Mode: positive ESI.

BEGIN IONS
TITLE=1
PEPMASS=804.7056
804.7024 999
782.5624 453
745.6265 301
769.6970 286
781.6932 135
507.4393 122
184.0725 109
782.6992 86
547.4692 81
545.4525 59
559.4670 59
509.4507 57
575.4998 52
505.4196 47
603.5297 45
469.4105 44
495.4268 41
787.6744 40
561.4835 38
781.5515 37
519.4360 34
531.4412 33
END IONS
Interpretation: Ion formula probably C50H94NO6+. It comes off at 9.9 min.

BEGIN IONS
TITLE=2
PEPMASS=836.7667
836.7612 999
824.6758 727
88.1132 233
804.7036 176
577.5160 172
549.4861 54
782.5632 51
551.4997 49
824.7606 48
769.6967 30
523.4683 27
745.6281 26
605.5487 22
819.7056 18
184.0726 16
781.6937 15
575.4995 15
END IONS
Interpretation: Ion formula probably C52H102NO6+. It comes off at 9.9 min.

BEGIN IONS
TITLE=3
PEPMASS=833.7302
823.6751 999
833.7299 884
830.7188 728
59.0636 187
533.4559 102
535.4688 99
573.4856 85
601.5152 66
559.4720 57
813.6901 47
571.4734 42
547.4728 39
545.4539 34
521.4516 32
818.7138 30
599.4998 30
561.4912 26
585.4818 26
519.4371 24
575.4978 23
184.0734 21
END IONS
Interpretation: Ion formula probably C51H97N2O6+. Another ion of the same compound would help confirm this. It comes off at 9.9 min.

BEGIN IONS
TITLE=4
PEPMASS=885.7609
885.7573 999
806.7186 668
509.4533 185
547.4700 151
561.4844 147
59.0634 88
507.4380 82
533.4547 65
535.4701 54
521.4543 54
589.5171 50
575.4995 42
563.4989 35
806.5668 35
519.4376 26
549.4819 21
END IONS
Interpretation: Ion formula probably C55H101N2O6+. Another ion of the same compound would help confirm this. (p = 0.73). It comes off at 10.0 min.
Peaks: m/z 509.4533 C32H61O4+; m/z 806.7186 C50H96NO6+ (C5H5N lost); m/z 885.7573 C55H101N2O6+ (precursor)

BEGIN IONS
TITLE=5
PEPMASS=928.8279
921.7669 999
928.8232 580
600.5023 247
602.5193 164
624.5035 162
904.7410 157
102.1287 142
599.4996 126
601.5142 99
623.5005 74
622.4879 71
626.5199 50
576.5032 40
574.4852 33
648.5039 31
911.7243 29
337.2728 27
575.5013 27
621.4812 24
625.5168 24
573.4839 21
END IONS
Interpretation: Ion formula probably C59H110NO6+. It comes off at 10.1 min.

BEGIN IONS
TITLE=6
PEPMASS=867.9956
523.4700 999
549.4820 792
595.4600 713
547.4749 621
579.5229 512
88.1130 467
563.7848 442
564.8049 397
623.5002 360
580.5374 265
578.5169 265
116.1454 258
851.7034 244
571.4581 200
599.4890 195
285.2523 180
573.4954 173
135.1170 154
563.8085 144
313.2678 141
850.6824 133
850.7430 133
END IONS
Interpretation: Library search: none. Formula: undetermined. Low-mass fragments fit 135.1170 C10H15+, 88.1130 C5H14N+. It comes off at 10.1 min.

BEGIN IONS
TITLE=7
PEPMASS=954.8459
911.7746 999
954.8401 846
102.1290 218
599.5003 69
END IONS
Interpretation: The ion is C61H112NO6+. A better scan would help confirm this. It comes off at 10.1 min.

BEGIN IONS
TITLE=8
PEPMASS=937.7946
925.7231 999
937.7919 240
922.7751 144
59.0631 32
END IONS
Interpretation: The ion is C59H105N2O6+. Another ion of the same compound would help confirm this. Much of the strong signal is not assigned to this ion. It comes off at 10.1 min.

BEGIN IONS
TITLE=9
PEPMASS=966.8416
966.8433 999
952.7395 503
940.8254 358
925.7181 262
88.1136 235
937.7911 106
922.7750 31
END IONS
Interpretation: Ion formula probably C62H112NO6+. A better scan would help confirm this. It comes off at 10.1 min.

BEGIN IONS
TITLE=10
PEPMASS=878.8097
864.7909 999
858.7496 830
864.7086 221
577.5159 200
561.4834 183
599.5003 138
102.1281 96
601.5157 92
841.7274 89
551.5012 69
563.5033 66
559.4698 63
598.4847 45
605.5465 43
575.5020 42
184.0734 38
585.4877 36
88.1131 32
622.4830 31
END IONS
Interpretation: Ion formula probably C55H108NO6+. It comes off at 10.2 min.

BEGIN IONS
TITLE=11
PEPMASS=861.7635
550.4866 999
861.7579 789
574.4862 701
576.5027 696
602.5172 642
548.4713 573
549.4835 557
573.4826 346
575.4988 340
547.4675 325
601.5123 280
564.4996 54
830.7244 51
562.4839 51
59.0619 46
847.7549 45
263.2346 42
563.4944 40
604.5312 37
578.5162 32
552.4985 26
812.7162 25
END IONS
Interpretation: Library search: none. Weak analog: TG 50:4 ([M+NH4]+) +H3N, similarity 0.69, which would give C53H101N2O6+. Formula: undetermined. It comes off at 10.2 min.

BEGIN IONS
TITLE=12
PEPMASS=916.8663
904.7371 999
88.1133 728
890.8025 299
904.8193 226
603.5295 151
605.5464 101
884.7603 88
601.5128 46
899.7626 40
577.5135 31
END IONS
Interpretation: Ion formula probably C59H114NO5+. It comes off at 10.2 min.

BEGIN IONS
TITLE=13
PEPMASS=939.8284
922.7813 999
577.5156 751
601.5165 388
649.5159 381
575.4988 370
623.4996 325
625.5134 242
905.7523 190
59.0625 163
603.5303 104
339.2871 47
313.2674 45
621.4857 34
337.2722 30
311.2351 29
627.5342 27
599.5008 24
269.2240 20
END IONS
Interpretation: Ion formula probably C61H111O6+. Another ion of the same compound would help confirm this. It comes off at 10.3 min.

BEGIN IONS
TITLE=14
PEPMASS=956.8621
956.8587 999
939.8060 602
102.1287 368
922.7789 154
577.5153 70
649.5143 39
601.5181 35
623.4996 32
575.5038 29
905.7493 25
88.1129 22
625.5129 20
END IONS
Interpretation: The ion is C61H114NO6+. It comes off at 10.3 min.

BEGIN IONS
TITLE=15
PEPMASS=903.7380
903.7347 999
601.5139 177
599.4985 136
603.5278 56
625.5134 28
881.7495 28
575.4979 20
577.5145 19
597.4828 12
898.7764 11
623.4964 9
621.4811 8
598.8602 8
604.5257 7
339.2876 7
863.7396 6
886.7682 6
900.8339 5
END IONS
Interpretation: Ion C57H100NaO6+, likely [M+Na]+ of C57H100O6; structure open. (p = 0.84). It comes off at 10.3 min.
Peaks: m/z 603.5278 C37H72NaO4+; m/z 621.4811 C39H66NaO4+; m/z 623.4964 C39H68NaO4+; m/z 903.7347 C57H100NaO6+ (precursor)

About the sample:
Run type: pooled QC
Title: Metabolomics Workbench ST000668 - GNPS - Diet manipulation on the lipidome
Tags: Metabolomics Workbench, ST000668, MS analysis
